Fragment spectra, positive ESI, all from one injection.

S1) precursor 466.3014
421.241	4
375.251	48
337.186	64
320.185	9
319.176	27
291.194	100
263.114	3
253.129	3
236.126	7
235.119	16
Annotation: Unassigned. Elutes at 618 s.

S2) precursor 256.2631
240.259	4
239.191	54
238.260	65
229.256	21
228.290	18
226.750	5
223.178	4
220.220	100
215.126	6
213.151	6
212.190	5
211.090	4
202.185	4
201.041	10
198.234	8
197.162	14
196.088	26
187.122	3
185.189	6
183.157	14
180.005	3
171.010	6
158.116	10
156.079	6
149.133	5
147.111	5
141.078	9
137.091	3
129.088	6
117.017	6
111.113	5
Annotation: Best ion formula, uncertain: C16H34NO+. This scan alone may not settle the call. Elutes at 629 s.

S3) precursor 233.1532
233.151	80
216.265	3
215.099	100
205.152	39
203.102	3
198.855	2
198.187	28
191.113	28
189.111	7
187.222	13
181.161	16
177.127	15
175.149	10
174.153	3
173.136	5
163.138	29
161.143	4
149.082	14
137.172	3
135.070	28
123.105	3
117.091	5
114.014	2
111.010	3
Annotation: Small ions: 117.091 C6H13O2+. Elutes at 633 s.

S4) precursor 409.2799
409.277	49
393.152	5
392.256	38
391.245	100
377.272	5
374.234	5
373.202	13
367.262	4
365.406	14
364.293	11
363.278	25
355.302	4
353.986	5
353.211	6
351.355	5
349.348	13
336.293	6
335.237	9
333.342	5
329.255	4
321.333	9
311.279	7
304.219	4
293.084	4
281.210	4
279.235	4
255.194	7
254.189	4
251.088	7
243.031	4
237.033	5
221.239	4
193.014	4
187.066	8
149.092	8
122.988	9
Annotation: Best ion formula, uncertain: C21H37N4O4+. Another ion of the same compound would help confirm this. Elutes at 634 s.

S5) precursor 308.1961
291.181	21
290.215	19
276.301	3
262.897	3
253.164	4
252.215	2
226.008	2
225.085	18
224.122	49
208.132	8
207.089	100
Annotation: Best ion formula, uncertain: C16H26N3O3+. Elutes at 636 s.

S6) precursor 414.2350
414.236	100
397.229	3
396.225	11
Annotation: Neutral losses: H2O to 396.225. Likely formula C21H33N3O4 ([M+Na]+, ion C21H33N3NaO4+). Class: Benzene and substituted derivatives. Another ion of the same compound would help confirm this. Elutes at 637 s.

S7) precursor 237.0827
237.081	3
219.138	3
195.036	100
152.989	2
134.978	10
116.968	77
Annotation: Likely calcium adduct ion: CaC8H21O3S+. Elutes at 638 s.

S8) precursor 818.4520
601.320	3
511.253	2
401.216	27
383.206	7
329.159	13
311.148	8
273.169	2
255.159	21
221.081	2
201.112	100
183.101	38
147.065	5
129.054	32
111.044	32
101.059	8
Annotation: [M+NH4]+ of C40H64O16; best candidate, uncertain: O=C1CCCCC(=O)OCCCCOC(=O)CCCCC(=O)OCCCCOC(=O)CCCCC(=O)OCCCCOC(=O)CCCCC(=O)OCCCCO1. Elutes at 640 s.
Possible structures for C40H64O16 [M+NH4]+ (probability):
- O=C1CCCCC(=O)OCCCCOC(=O)CCCCC(=O)OCCCCOC(=O)CCCCC(=O)OCCCCOC(=O)CCCCC(=O)OCCCCO1: 0.61
- not listed: 0.39

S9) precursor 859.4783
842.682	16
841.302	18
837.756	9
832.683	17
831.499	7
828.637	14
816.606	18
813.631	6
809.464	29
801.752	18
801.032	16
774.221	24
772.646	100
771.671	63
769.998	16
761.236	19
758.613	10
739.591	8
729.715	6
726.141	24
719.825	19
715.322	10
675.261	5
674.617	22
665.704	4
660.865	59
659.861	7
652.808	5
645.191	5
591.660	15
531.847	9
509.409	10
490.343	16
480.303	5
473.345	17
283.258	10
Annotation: Best ion formula, uncertain: C42H71N2O16+. Another ion of the same compound would help confirm this. Some main peaks are unassigned, so the spectrum may be mixed. Elutes at 644 s.

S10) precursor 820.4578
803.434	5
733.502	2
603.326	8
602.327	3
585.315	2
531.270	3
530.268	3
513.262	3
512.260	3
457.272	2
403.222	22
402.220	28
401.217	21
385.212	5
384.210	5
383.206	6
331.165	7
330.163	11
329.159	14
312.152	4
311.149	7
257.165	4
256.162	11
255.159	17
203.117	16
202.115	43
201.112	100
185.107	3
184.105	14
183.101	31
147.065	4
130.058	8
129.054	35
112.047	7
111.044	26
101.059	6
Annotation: Best ion formula, uncertain: C40H68NO16+. The selected precursor is its M+2 isotope peak. Elutes at 646 s.

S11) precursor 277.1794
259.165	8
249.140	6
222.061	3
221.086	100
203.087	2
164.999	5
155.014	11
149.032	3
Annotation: Composition C17H25O3+; not identified further. This scan alone may not settle the call. Some main peaks are unassigned, so the spectrum may be mixed. Elutes at 650 s.

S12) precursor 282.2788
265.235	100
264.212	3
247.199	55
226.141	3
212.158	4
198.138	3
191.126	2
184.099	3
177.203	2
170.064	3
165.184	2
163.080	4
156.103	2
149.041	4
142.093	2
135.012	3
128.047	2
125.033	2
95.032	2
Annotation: Best ion formula, uncertain: C18H36NO+. Some main peaks are unassigned, so the spectrum may be mixed. Elutes at 651 s.

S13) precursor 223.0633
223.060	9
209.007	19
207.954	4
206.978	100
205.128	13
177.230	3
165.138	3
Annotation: Likely siloxane background ion. This scan alone may not settle the call. Elutes at 663 s.

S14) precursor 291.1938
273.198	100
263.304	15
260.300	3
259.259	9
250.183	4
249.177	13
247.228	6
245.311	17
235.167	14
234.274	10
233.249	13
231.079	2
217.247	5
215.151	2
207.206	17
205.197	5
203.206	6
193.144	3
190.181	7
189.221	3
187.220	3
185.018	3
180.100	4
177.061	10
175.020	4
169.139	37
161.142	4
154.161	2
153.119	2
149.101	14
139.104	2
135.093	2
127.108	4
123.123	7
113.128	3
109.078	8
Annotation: Best ion formula, uncertain: C18H27O3+. This scan alone may not settle the call. Some main peaks are unassigned, so the spectrum may be mixed. Elutes at 664 s.

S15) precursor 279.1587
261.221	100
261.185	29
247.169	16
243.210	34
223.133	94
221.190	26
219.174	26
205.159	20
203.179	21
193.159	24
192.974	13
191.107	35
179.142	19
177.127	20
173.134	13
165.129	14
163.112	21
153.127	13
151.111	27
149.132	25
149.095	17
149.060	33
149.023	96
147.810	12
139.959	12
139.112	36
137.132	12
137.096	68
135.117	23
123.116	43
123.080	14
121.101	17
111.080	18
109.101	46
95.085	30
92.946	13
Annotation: Neutral losses: C2H2O3 to 205.159, C3H2O3 to 193.159. Likely formula C16H22O4 ([M+H]+, ion C16H23O4+). Class: Benzene and substituted derivatives. Elutes at 665 s.
Possible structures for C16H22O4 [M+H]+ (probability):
- Dibutyl phthalate, CCCCOC(=O)c1ccccc1C(=O)OCCCC: 0.19
- Diisobutyl phthalate, CC(C)COC(=O)c1ccccc1C(=O)OCC(C)C: 0.12
- not listed: 0.69

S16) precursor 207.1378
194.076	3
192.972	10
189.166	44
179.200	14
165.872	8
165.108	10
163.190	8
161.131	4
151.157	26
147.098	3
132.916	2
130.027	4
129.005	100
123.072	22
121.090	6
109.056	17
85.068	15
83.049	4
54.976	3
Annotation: Composition C13H19O2+; not identified further. This scan alone may not settle the call. Some main peaks are unassigned, so the spectrum may be mixed. Elutes at 669 s.

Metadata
Sample origin: Homo sapiens
Acquired on: LTQ Orbitrap Velos
Run details: treatment: icMERS-CoV infection; material: Calu-3 2B4 cells; time: 0 hours; method: lipidomics, positive mode
Study: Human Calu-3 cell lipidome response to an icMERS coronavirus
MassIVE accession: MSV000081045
